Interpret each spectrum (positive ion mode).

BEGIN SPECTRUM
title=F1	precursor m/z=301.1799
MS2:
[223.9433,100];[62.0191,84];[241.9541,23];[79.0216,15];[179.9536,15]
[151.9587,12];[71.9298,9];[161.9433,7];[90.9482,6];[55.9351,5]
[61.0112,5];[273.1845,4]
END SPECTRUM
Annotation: Composition C19H25O3+; not identified further. This scan alone may not settle the call. Some main peaks are unassigned, so the spectrum may be mixed.

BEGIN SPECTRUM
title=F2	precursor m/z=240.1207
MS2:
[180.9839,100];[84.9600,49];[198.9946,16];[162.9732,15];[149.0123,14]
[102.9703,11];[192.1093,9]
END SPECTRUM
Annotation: Likely inorganic or metal-containing ion. (p = 0.80).

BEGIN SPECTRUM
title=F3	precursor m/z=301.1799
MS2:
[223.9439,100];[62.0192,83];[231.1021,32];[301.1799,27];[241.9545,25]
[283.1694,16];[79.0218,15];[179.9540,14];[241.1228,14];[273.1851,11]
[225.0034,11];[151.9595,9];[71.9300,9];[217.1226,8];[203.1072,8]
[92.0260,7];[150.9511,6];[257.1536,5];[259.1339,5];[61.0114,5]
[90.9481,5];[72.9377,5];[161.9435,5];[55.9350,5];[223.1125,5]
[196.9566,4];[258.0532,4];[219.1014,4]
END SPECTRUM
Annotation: Composition C19H25O3+; not identified further. This scan alone may not settle the call. Some main peaks are unassigned, so the spectrum may be mixed.

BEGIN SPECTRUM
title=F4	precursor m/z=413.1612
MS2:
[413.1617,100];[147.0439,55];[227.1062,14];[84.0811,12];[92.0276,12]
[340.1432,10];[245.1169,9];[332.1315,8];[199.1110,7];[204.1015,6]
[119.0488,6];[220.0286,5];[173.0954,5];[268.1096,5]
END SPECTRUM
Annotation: Fragments with one fitting formula: 119.0488 C8H7O+, 84.0811 C5H10N+. Often a marker: 84.0811 (lysine or pipecolate immonium); isomers are possible. Formula: undetermined. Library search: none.

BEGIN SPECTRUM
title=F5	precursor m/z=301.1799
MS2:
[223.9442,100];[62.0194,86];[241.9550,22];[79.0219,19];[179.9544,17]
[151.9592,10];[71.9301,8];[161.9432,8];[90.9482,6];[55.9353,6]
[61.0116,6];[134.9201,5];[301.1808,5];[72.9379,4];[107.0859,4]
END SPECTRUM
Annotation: Composition C19H25O3+; not identified further. This scan alone may not settle the call. Some main peaks are unassigned, so the spectrum may be mixed.

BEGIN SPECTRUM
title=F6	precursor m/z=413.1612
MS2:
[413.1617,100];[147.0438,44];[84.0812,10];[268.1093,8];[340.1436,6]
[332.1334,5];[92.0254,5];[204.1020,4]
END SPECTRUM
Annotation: Fragments with one fitting formula: 84.0812 C5H10N+. Often a marker: 84.0812 (lysine or pipecolate immonium); isomers are possible. Formula candidates: C24H21N4O3+ (89% of fragment height). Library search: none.

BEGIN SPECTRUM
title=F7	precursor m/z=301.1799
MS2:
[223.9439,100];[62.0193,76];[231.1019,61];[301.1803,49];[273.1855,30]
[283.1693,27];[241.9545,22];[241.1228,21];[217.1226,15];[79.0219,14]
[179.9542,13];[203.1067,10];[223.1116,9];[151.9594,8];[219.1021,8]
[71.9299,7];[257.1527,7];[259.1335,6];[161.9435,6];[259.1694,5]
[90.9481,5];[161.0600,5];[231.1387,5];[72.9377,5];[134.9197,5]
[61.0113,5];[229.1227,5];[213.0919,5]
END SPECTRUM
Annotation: Composition C19H25O3+; not identified further. This scan alone may not settle the call. Some main peaks are unassigned, so the spectrum may be mixed.

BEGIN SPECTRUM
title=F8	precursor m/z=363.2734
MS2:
[327.2525,100] <C19H35O4+>;[95.0859,28] <C7H11+>;[69.0704,27] <C5H9+>;[97.1013,26] <C7H13+>;[217.1954,25] <C16H25+>
[83.0859,24] <C6H11+>;[81.0703,23] <C6H9+>;[121.1013,19] <C9H13+>;[135.1167,19] <C10H15+>
END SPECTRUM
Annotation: Likely the lipid MG 16:0;O2 (C19H38O6, [M+H]+). (p = 0.74).

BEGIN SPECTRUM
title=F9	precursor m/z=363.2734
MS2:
[363.2734,100] <precursor>;[345.2630,32] <C19H37O5+>;[327.2523,26] <C19H35O4+>;[240.1207,26];[346.2583,11]
[328.2555,6]
END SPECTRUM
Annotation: Likely the lipid MG 16:0;O2 (C19H38O6, [M+H]+). This scan alone may not settle the call. (p = 0.74).

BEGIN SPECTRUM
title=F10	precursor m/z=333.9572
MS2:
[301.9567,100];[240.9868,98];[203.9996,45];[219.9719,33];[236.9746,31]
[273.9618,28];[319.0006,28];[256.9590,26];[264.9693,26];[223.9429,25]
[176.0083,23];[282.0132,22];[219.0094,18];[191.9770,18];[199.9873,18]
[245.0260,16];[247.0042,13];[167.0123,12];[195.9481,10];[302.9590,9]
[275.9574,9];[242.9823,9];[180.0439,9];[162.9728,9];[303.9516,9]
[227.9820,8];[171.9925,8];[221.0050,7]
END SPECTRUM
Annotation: Likely inorganic or metal-containing ion. (p = 0.80).

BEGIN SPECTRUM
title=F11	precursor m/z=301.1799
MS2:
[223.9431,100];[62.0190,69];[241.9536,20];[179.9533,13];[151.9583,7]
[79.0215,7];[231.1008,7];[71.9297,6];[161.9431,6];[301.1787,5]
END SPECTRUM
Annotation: Composition C19H25O3+; not identified further. This scan alone may not settle the call. Some main peaks are unassigned, so the spectrum may be mixed.

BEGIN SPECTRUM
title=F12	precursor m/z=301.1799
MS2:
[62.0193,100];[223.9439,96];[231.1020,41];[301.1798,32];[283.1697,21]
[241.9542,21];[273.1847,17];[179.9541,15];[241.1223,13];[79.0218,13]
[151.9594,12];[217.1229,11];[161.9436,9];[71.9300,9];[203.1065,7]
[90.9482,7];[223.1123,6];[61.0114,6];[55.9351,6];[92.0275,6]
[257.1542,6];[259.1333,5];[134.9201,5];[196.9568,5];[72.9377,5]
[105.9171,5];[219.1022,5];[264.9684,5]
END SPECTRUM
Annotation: Composition C19H25O3+; not identified further. This scan alone may not settle the call. Some main peaks are unassigned, so the spectrum may be mixed.

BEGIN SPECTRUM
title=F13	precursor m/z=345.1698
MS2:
[299.1649,100] <C19H23O3+>;[345.1687,66] <precursor>;[229.0868,48] <C14H13O3+>;[271.1684,23] <C18H23O2+>;[257.1549,23]
END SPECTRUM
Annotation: Likely formula C20H24O5 ([M+H]+, ion C20H25O5+). (p = 0.73).

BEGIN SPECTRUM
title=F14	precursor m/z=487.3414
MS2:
[469.3313,100] <C30H45O4+>;[92.0302,46];[163.1478,43] <C12H19+>;[85.0286,40] <C4H5O2+>;[487.3405,37] <precursor>
END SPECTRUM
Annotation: Likely formula C30H46O5 ([M+H]+, ion C30H47O5+). (p = 0.75).
Chance of each structure for C30H46O5 [M+H]+: Quillaic acid, CC1(C)CCC2(C(=O)O)C(O)CC3(C)C(=CCC4C5(C)CCC(O)C(C)(C=O)C5CCC43C)C2C1 30%; not listed 70%

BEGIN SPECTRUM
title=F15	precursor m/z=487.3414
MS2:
[469.3313,100] <C30H45O4+>;[487.3400,46] <precursor>;[135.1167,39] <C10H15+>;[92.0298,35];[423.3265,34] <C29H43O2+>
END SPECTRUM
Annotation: Likely formula C30H46O5 ([M+H]+, ion C30H47O5+). (p = 0.78).
Chance of each structure for C30H46O5 [M+H]+: Quillaic acid, CC1(C)CCC2(C(=O)O)C(O)CC3(C)C(=CCC4C5(C)CCC(O)C(C)(C=O)C5CCC43C)C2C1 36%; Glabric acid, CC12CCC3(C)C(=CC(=O)C4C5(C)CCC(O)C(C)(C)C5CCC43C)C1CC(C)(C(=O)O)C(O)C2 9%; not listed 55%
